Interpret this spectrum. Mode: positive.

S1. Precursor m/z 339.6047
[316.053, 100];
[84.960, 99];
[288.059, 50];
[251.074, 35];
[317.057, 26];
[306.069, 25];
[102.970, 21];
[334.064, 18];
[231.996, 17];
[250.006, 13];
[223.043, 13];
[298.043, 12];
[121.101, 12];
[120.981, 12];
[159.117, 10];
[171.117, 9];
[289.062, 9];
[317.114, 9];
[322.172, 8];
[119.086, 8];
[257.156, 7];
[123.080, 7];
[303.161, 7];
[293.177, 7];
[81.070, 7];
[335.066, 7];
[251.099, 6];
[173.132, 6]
Fragments with one fitting formula: 123.080 C8H11O+, 121.101 C9H13+, 119.086 C9H11+, 81.070 C6H9+. No formula scored well. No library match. Retention time: 8.6 min.

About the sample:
Source given for the study: environmental samples
Acquired on: Q Exactive
Method: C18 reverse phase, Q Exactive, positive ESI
Extract: solid phase extraction (PPL), methanol
Material: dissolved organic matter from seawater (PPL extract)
Study: Lab ETNP 2017 and 2018
